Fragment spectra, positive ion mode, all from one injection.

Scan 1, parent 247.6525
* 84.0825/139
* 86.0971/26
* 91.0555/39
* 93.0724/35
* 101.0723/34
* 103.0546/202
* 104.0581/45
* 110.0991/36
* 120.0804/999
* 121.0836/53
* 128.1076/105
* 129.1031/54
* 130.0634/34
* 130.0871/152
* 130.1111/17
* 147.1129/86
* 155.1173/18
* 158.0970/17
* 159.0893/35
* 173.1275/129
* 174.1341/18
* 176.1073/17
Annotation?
No confident match or formula. Elutes at 1.6 min.

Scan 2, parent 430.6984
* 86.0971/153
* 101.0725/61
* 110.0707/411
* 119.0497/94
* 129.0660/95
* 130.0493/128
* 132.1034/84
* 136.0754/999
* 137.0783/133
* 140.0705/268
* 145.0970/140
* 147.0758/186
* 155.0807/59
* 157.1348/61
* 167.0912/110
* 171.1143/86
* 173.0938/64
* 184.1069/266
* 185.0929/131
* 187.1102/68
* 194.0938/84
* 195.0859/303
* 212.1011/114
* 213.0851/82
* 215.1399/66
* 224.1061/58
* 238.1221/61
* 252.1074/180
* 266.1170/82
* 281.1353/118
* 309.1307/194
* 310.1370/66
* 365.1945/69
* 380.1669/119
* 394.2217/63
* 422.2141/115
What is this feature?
By mass alone: 167.0912 C6H15O5+, 147.0758 C5H11N2O3+, 145.0970 C6H13N2O2+, 140.0705 C7H10NO2+, 130.0493 C5H8NO3+, 129.0660 C5H9N2O2+, 110.0707 C5H8N3+. Possible markers: 110.0707 (histidine immonium). Elutes at 1.5 min.

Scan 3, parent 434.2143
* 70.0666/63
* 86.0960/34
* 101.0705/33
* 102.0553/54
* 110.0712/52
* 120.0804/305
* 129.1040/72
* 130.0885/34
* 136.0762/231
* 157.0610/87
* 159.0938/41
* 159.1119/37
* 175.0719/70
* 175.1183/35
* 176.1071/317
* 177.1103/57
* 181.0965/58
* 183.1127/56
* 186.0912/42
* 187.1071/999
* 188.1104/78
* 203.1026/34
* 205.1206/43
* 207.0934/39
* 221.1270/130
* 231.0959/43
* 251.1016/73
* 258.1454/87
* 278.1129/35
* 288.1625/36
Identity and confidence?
By mass alone: 157.0610 C6H9N2O3+, 110.0712 C5H8N3+, 102.0553 C4H8NO2+. Elutes at 1.7 min.

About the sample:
Organism or sample type: Mus musculus
Acquired on: impact
This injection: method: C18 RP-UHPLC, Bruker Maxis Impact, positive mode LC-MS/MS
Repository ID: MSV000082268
